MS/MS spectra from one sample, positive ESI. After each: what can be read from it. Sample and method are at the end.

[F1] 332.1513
	ion at 77.038, 2
	ion at 105.034, 22 [C7H5O+]
	ion at 106.081, 3
	ion at 113.063, 2
	ion at 149.061, 100 [C9H9O2+]
	ion at 150.065, 16
	ion at 151.065, 3
	ion at 185.015, 2
Interpretation: Ion formula probably C18H22NO5+. This scan alone may not settle the call. Retention 2.3 min.

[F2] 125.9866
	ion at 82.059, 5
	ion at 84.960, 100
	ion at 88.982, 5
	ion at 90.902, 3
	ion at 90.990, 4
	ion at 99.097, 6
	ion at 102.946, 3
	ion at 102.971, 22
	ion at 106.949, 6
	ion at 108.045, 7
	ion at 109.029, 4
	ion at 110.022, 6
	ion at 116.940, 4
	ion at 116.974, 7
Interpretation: Likely calcium adduct ion: CaC3H4NO2+. Retention 0.7 min.

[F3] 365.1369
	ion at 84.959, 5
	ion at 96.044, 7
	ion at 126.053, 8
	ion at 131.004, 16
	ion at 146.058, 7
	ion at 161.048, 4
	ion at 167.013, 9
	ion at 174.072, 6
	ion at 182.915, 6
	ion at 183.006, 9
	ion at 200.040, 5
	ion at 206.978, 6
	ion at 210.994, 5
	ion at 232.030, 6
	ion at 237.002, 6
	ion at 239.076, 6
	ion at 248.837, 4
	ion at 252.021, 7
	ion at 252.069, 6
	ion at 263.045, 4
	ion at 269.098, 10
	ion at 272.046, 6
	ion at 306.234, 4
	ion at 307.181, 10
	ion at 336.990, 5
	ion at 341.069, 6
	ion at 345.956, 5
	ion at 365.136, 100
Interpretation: Ion formula probably C20H22NaO5+. This scan alone may not settle the call. Retention 1.8 min.

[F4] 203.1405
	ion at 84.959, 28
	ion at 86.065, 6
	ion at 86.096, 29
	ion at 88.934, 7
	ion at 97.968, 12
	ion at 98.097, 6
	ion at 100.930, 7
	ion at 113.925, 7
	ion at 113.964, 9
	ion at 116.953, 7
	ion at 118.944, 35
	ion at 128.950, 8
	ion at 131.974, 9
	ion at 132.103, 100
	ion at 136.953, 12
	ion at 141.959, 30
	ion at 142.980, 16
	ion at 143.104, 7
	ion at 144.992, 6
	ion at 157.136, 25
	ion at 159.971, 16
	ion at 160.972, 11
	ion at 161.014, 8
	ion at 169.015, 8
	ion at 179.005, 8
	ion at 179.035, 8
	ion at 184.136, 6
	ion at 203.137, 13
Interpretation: Ion C9H19N2O3+, likely [M+H]+ of C9H18N2O3; structure open. Retention 1.4 min.

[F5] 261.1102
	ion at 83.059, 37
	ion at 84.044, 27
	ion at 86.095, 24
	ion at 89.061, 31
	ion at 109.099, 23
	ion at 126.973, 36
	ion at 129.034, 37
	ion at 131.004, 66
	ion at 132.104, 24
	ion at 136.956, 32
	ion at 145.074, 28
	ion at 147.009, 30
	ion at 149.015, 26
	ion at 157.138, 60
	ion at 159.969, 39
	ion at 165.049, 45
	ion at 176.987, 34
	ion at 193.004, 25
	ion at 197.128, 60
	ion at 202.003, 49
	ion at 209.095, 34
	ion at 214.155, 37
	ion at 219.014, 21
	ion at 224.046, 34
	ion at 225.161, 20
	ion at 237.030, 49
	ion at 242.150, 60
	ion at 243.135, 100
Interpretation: Low-mass fragments fit 89.061 C4H9O2+, 84.044 C4H6NO+. Possible markers: 89.061 (polyethylene glycol unit), 84.044 (glutamate or glutamine fragment). Retention 1.2 min.

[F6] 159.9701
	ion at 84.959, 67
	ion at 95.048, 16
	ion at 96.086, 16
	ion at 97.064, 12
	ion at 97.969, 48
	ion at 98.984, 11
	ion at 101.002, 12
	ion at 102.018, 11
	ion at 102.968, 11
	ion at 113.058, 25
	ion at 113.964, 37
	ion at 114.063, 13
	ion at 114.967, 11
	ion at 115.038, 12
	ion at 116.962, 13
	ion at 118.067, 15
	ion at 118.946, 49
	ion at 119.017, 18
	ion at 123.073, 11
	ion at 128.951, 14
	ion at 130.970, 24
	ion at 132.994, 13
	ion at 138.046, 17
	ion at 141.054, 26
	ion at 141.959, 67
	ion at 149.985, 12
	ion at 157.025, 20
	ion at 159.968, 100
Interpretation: Neutral losses: H2O to 141.959, CH2O2 to 113.964. Retention 1.8 min.

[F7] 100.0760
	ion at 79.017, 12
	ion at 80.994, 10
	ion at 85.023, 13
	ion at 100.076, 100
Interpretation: Ion formula probably C5H10NO+. Retention 1.3 min.

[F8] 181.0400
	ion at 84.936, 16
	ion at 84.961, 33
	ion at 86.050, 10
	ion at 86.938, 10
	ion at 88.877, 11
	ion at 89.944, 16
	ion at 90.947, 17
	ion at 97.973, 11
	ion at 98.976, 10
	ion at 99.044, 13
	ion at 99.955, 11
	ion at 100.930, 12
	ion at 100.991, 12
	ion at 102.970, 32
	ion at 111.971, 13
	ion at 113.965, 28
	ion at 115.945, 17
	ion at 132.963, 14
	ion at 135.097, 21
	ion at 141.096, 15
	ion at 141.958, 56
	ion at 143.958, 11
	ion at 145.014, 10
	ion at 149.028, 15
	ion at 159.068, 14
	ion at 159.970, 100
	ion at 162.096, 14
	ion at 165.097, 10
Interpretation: Reads as inorganic or metal-containing ion. Retention 1.9 min.

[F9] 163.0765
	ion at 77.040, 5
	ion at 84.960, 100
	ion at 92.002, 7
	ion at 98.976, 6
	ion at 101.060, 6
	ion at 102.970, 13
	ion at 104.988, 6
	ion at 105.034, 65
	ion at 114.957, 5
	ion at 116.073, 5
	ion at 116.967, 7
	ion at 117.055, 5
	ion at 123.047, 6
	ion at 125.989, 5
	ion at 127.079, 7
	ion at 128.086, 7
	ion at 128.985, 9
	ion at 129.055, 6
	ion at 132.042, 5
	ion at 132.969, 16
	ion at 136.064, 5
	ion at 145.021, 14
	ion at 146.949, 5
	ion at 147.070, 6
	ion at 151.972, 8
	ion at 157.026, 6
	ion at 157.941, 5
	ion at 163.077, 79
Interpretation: Ion formula probably C10H11O2+. Retention 1.5 min.

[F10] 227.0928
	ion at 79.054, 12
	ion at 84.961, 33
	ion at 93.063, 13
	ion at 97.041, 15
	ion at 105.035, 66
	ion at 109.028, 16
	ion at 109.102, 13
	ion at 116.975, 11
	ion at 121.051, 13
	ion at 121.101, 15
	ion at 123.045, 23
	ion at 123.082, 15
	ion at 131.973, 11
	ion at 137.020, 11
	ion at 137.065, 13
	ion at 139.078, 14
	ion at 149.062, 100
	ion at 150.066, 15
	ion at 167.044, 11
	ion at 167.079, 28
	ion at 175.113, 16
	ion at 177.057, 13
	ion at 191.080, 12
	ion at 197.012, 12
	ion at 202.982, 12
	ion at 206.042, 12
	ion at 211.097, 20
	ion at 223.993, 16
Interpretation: Ion formula probably C11H15O5+. Much of the strong signal is not assigned to this ion. Retention 0.9 min.

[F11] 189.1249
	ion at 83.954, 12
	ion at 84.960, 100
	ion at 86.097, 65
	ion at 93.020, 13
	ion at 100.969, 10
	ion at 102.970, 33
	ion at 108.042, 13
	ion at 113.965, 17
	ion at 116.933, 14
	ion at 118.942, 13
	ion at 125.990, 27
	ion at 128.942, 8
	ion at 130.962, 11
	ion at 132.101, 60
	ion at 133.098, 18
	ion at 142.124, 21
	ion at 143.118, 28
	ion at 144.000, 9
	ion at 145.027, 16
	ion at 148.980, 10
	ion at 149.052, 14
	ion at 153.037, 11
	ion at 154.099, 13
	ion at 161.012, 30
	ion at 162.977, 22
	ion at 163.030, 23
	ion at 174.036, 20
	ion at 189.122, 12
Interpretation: Ion formula probably C8H17N2O3+. Much of the strong signal is not assigned to this ion. Retention 1.5 min.

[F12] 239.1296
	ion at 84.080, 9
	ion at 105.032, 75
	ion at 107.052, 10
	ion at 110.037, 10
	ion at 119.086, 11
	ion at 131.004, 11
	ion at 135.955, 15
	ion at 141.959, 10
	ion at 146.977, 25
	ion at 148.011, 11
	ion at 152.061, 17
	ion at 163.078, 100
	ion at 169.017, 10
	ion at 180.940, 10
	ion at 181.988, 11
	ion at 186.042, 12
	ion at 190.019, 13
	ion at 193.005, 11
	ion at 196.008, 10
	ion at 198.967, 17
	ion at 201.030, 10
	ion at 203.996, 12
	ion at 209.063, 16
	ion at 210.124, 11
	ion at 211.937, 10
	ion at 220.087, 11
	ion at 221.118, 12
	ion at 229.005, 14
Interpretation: Ion formula probably C13H19O4+. Much of the strong signal is not assigned to this ion. Retention 1.4 min.

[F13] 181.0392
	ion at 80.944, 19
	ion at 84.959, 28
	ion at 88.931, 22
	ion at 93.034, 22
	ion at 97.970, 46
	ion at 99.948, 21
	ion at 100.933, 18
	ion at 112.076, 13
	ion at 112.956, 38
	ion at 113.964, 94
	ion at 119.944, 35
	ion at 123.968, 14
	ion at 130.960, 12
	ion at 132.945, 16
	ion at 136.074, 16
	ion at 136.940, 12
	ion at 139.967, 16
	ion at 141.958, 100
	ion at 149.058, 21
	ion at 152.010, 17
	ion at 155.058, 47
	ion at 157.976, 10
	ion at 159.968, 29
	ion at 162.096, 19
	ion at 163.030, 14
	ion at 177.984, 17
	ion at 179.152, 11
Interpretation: Reads as inorganic or metal-containing ion. Retention 1.1 min.

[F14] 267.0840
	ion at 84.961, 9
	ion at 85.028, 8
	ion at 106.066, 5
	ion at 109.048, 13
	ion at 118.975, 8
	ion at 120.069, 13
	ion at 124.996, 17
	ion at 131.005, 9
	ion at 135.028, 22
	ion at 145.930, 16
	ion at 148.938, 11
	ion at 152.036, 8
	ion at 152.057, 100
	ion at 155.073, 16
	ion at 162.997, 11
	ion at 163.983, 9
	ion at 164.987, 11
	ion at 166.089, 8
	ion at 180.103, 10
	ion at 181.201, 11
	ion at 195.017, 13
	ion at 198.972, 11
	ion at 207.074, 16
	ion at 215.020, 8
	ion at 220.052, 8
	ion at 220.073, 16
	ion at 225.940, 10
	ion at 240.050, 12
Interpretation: Ion formula probably C11H16NaO6+. Another ion of the same compound would help confirm this. Much of the strong signal is not assigned to this ion. Retention 1.2 min.

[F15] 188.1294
	ion at 81.032, 3
	ion at 82.065, 5 [C5H8N+]
	ion at 83.048, 12
	ion at 84.941, 3
	ion at 84.959, 6
	ion at 86.097, 9 [C5H12N+]
	ion at 89.941, 4
	ion at 101.077, 3
	ion at 102.054, 3
	ion at 108.080, 4
	ion at 118.968, 3
	ion at 122.966, 3
	ion at 126.059, 6
	ion at 129.054, 4
	ion at 134.960, 3
	ion at 136.956, 4
	ion at 142.124, 100 [C8H16NO+]
	ion at 143.126, 11
	ion at 144.000, 6
	ion at 144.985, 5
	ion at 147.050, 3
	ion at 151.078, 4
	ion at 164.035, 4
	ion at 170.015, 4
	ion at 170.118, 5 [C9H16NO2+]
	ion at 172.063, 8
	ion at 177.987, 4
	ion at 188.128, 13 [C9H18NO3+ (precursor)]
Interpretation: Ion C9H18NO3+, likely [M+H]+ of C9H17NO3; structure open. Retention 0.8 min.

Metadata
Organism or sample type: Homo sapiens
Instrument: maXis
Sample metadata: treatment: antibiotic use: <1 week; cesarean delivery: No; clinical group: rotavirus vaccine non-responder; extract: 90% ethanol; material: stool
Dataset: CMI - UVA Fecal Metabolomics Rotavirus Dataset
